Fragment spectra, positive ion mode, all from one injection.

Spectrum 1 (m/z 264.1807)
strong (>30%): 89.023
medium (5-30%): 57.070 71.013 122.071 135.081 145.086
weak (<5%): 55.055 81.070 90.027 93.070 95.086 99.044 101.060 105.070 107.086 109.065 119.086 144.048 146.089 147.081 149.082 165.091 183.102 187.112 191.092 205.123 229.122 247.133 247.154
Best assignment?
Likely dibutyl (s)-malate, CCCCOC(=O)CC(O)C(=O)OCCCC (C12H22O5, [M+NH4]+). tR 269 s.
Possible structures for C12H22O5 [M+NH4]+ (probability): 71% dibutyl (s)-malate, CCCCOC(=O)CC(O)C(=O)OCCCC | 29% other
Fragment ions: 145.086 C7H13O3+ | 135.081 C9H11O+ | 89.023 C3H5O3+ | 71.013 C3H3O2+ | 57.070 C4H9+

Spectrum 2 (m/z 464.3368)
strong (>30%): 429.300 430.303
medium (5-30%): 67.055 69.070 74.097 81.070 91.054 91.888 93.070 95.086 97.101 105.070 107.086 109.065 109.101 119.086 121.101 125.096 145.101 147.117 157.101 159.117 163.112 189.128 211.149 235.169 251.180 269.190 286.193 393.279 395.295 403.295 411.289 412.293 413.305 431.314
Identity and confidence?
Ion C27H46NO5+, likely [M+NH4]+ of C27H42O5; structure open. Class: Steroids and steroid derivatives. tR 271 s.
Fragment ions: 429.300 C27H41O4+ | 411.289 C27H39O3+ | 393.279 C27H37O2+ | 251.180 C19H23+ | 211.149 C16H19+ | 189.128 C13H17O+ | 163.112 C11H15O+ | 159.117 C12H15+ | 157.101 C12H13+ | 147.117 C11H15+ | 145.101 C11H13+ | 125.096 C8H13O+ | 121.101 C9H13+ | 119.086 C9H11+ | 109.101 C8H13+ | 109.065 C7H9O+ | 107.086 C8H11+ | 105.070 C8H9+ | 97.101 C7H13+ | 95.086 C7H11+ | 93.070 C7H9+ | 91.054 C7H7+ | 81.070 C6H9+ | 69.070 C5H9+ | 67.055 C5H7+

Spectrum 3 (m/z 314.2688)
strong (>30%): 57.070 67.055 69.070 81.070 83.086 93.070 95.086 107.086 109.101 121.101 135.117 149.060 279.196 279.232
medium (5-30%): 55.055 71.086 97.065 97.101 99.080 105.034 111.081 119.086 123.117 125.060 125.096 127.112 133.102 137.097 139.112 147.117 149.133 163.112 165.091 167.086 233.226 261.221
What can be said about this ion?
Ion C18H36NO3+, likely [M+NH4]+ of C18H32O3; structure open. tR 271 s.
Fragment ions: 279.232 C18H31O2+ | 261.221 C18H29O+ | 233.226 C17H29+ | 165.091 C10H13O2+ | 163.112 C11H15O+ | 149.133 C11H17+ | 147.117 C11H15+ | 139.112 C9H15O+ | 137.097 C9H13O+ | 135.117 C10H15+ | 133.102 C10H13+ | 127.112 C8H15O+ | 125.096 C8H13O+ | 125.060 C7H9O2+ | 123.117 C9H15+ | 121.101 C9H13+ | 119.086 C9H11+ | 111.081 C7H11O+ | 109.101 C8H13+ | 107.086 C8H11+ | 105.034 C7H5O+ | 99.080 C6H11O+ | 97.101 C7H13+ | 97.065 C6H9O+ | 95.086 C7H11+ | 93.070 C7H9+ | 83.086 C6H11+ | 81.070 C6H9+ | 71.086 C5H11+ | 69.070 C5H9+ | 67.055 C5H7+ | 57.070 C4H9+ | 55.055 C4H7+

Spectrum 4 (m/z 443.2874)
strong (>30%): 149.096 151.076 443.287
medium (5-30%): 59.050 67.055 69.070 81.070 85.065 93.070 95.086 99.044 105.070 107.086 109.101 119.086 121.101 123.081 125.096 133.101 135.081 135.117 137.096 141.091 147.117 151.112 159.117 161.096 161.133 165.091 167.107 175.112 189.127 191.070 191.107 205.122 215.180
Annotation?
Ion C24H40N2NaO4+, likely [M+Na]+ of C24H40N2O4; structure open. Another ion of the same compound would help confirm this. tR 272 s.
Fragment ions: 443.287 precursor | 215.180 C16H23+ | 205.122 C13H17O2+ | 191.107 C12H15O2+ | 191.070 C11H11O3+ | 189.127 C13H17O+ | 175.112 C12H15O+ | 167.107 C10H15O2+ | 165.091 C10H13O2+ | 161.133 C12H17+ | 161.096 C11H13O+ | 159.117 C12H15+ | 151.112 C10H15O+ | 151.076 C9H11O2+ | 149.096 C10H13O+ | 147.117 C11H15+ | 141.091 C8H13O2+ | 137.096 C9H13O+ | 135.117 C10H15+ | 135.081 C9H11O+ | 133.101 C10H13+ | 125.096 C8H13O+ | 123.081 C8H11O+ | 121.101 C9H13+ | 119.086 C9H11+ | 109.101 C8H13+ | 107.086 C8H11+ | 105.070 C8H9+ | 99.044 C5H7O2+ | 95.086 C7H11+ | 93.070 C7H9+ | 85.065 C5H9O+ | 81.070 C6H9+ | 69.070 C5H9+ | 67.055 C5H7+ | 59.050 C3H7O+

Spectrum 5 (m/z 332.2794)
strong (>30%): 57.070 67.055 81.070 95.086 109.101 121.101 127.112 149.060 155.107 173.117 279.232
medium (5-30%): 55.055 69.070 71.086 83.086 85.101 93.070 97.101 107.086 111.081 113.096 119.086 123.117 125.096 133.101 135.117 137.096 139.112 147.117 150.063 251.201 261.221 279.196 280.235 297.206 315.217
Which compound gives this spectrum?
The ion is C18H38NO4+. tR 273 s.
Fragment ions: 279.232 C18H31O2+ | 261.221 C18H29O+ | 251.201 C16H27O2+ | 173.117 C9H17O3+ | 155.107 C9H15O2+ | 147.117 C11H15+ | 139.112 C9H15O+ | 137.096 C9H13O+ | 135.117 C10H15+ | 133.101 C10H13+ | 127.112 C8H15O+ | 125.096 C8H13O+ | 123.117 C9H15+ | 121.101 C9H13+ | 119.086 C9H11+ | 113.096 C7H13O+ | 111.081 C7H11O+ | 109.101 C8H13+ | 107.086 C8H11+ | 97.101 C7H13+ | 95.086 C7H11+ | 93.070 C7H9+ | 85.101 C6H13+ | 83.086 C6H11+ | 81.070 C6H9+ | 71.086 C5H11+ | 69.070 C5H9+ | 67.055 C5H7+ | 57.070 C4H9+ | 55.055 C4H7+

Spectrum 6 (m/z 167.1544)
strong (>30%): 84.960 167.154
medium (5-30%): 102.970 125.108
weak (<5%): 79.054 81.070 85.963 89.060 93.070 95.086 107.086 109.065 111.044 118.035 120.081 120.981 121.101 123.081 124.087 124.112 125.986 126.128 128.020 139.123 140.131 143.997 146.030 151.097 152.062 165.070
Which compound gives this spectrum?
Best ion formula, uncertain: C10H19N2+. This spectrum alone may not be enough to confirm it. Much of the strong signal is not assigned to this ion. tR 273 s.

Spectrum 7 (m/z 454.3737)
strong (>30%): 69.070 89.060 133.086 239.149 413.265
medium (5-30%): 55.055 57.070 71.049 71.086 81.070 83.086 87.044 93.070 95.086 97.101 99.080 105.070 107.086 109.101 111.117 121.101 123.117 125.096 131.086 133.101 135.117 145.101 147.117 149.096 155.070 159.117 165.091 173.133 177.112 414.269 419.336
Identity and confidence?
Ion C23H52NO7+, likely [M+NH4]+ of C23H48O7; structure open. This scan alone may not settle the call. tR 273 s.
Fragment ions: 419.336 C23H47O6+ | 239.149 C10H23O6+ | 177.112 C8H17O4+ | 173.133 C13H17+ | 165.091 C10H13O2+ | 159.117 C12H15+ | 155.070 C8H11O3+ | 149.096 C10H13O+ | 147.117 C11H15+ | 145.101 C11H13+ | 135.117 C10H15+ | 133.101 C10H13+ | 133.086 C6H13O3+ | 131.086 C10H11+ | 125.096 C8H13O+ | 123.117 C9H15+ | 121.101 C9H13+ | 111.117 C8H15+ | 109.101 C8H13+ | 107.086 C8H11+ | 105.070 C8H9+ | 99.080 C6H11O+ | 97.101 C7H13+ | 95.086 C7H11+ | 93.070 C7H9+ | 89.060 C4H9O2+ | 87.044 C4H7O2+ | 83.086 C6H11+ | 81.070 C6H9+ | 71.086 C5H11+ | 71.049 C4H7O+ | 69.070 C5H9+ | 57.070 C4H9+ | 55.055 C4H7+

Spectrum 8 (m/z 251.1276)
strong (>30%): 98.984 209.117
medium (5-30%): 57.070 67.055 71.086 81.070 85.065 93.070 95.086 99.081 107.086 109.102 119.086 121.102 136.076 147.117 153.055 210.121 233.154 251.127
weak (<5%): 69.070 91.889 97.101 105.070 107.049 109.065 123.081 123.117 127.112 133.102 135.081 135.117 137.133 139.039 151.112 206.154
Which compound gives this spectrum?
Ion C14H19O4+, likely [M+H]+ of C14H18O4; structure open. tR 274 s.
Fragment ions: 251.127 precursor | 209.117 C12H17O3+ | 153.055 C8H9O3+ | 151.112 C10H15O+ | 147.117 C11H15+ | 127.112 C8H15O+ | 123.117 C9H15+ | 123.081 C8H11O+ | 121.102 C9H13+ | 119.086 C9H11+ | 109.102 C8H13+ | 107.086 C8H11+ | 99.081 C6H11O+ | 97.101 C7H13+ | 95.086 C7H11+ | 93.070 C7H9+ | 85.065 C5H9O+ | 81.070 C6H9+ | 71.086 C5H11+ | 69.070 C5H9+ | 67.055 C5H7+ | 57.070 C4H9+

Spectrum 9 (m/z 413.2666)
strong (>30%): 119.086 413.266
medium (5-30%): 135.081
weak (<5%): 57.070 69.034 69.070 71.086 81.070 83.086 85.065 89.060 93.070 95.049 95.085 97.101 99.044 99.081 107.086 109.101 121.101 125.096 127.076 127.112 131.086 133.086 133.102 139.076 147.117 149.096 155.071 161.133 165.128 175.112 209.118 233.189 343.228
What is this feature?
Best ion formula, uncertain: C24H38NaO4+. tR 276 s.
Fragment ions: 413.266 precursor | 209.118 C12H17O3+ | 135.081 C9H11O+ | 121.101 C9H13+ | 119.086 C9H11+ | 107.086 C8H11+ | 99.044 C5H7O2+ | 95.085 C7H11+ | 93.070 C7H9+ | 81.070 C6H9+

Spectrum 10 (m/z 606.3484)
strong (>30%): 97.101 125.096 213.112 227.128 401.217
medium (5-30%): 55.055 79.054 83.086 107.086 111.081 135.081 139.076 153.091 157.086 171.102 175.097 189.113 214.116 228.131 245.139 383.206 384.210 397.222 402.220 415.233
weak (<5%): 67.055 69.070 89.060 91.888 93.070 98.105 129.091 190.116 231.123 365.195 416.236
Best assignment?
Best ion formula, uncertain: C29H52NO12+. tR 278 s.
Fragment ions: 415.233 C21H35O8+ | 401.217 C20H33O8+ | 397.222 C21H33O7+ | 383.206 C20H31O7+ | 245.139 C12H21O5+ | 231.123 C11H19O5+ | 227.128 C12H19O4+ | 213.112 C11H17O4+ | 189.113 C9H17O4+ | 175.097 C8H15O4+ | 171.102 C9H15O3+ | 157.086 C8H13O3+ | 153.091 C9H13O2+ | 139.076 C8H11O2+ | 135.081 C9H11O+ | 129.091 C7H13O2+ | 125.096 C8H13O+ | 111.081 C7H11O+ | 107.086 C8H11+ | 97.101 C7H13+ | 89.060 C4H9O2+ | 83.086 C6H11+ | 79.054 C6H7+ | 67.055 C5H7+ | 55.055 C4H7+

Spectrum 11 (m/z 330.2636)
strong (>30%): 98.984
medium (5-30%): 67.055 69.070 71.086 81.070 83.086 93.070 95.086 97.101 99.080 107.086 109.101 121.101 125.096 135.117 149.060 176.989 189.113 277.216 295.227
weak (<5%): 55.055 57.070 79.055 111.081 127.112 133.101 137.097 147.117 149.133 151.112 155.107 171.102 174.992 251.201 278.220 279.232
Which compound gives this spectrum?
Ion C18H36NO4+, likely [M+NH4]+ of C18H32O4; structure open. Much of the strong signal is not assigned to this ion. tR 278 s.

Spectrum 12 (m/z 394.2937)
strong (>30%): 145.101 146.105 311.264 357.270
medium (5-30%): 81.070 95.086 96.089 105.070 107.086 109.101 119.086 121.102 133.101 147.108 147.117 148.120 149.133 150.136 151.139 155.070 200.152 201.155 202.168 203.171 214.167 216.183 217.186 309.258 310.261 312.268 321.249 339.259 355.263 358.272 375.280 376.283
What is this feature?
Small ions: 155.070 C8H11O3+, 149.133 C11H17+, 147.117 C11H15+, 145.101 C11H13+, 133.101 C10H13+, 121.102 C9H13+, 119.086 C9H11+, 109.101 C8H13+, 107.086 C8H11+, 105.070 C8H9+, 95.086 C7H11+, 81.070 C6H9+. No confident formula. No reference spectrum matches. tR 279 s.

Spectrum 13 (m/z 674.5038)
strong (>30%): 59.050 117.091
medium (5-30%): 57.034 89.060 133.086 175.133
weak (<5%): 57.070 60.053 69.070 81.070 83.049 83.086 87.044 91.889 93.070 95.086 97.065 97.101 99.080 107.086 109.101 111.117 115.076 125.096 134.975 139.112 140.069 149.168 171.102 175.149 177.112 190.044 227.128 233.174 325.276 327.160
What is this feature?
Likely PPG (11), CC(O)COC(C)COC(C)COC(C)COC(C)COC(C)COC(C)COC(C)COC(C)COC(C)COC(C)CO (C33H68O12, [M+NH4]+). Class: Organooxygen compounds. tR 279 s.
Possible structures for C33H68O12 [M+NH4]+ (probability): 90% PPG (11), CC(O)COC(C)COC(C)COC(C)COC(C)COC(C)COC(C)COC(C)COC(C)COC(C)COC(C)CO | 10% other
Fragment ions: 227.128 C12H19O4+ | 175.133 C9H19O3+ | 133.086 C6H13O3+ | 117.091 C6H13O2+ | 89.060 C4H9O2+ | 59.050 C3H7O+ | 57.034 C3H5O+

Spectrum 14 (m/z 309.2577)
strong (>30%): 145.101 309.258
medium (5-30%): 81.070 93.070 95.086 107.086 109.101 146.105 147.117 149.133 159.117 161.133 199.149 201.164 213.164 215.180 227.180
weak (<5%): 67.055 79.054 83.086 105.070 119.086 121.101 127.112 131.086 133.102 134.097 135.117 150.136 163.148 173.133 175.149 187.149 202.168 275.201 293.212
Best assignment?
Best ion formula, uncertain: C23H33+. tR 280 s.
Fragment ions: 309.258 precursor | 227.180 C17H23+ | 215.180 C16H23+ | 213.164 C16H21+ | 201.164 C15H21+ | 199.149 C15H19+ | 187.149 C14H19+ | 175.149 C13H19+ | 173.133 C13H17+ | 163.148 C12H19+ | 161.133 C12H17+ | 159.117 C12H15+ | 149.133 C11H17+ | 147.117 C11H15+ | 145.101 C11H13+ | 135.117 C10H15+ | 133.102 C10H13+ | 131.086 C10H11+ | 121.101 C9H13+ | 119.086 C9H11+ | 109.101 C8H13+ | 107.086 C8H11+ | 105.070 C8H9+ | 95.086 C7H11+ | 93.070 C7H9+ | 83.086 C6H11+ | 81.070 C6H9+ | 79.054 C6H7+ | 67.055 C5H7+

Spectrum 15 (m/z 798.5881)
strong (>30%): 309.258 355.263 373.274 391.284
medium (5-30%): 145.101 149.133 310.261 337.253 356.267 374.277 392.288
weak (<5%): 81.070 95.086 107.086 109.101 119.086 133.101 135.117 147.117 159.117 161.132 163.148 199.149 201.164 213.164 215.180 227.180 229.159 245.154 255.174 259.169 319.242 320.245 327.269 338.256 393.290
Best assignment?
Likely 12-Ketolithocholic acid, CC(CCC(=O)O)C1CCC2C3CCC4CC(O)CCC4(C)C3CC(=O)C12C or a close isomer (C24H38O4, [2M+NH4]+). Class: Steroids and steroid derivatives. Another ion of the same compound would help confirm this. tR 280 s.
Fragment ions: 391.284 C24H39O4+ | 373.274 C24H37O3+ | 355.263 C24H35O2+ | 337.253 C24H33O+ | 319.242 C24H31+ | 309.258 C23H33+ | 215.180 C16H23+ | 149.133 C11H17+ | 145.101 C11H13+

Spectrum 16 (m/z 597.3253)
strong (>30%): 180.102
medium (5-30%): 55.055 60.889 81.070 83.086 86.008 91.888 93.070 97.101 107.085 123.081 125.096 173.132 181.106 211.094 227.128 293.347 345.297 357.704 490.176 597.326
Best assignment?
The ion is C29H50NaO11+. Another ion of the same compound would help confirm this. Much of the strong signal is not assigned to this ion. tR 282 s.

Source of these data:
Source: Homo sapiens
Acquired on: Q Exactive
Study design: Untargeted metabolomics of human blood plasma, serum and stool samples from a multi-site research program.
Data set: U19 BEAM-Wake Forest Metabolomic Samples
Tags: Serum, Plasma, Fecal
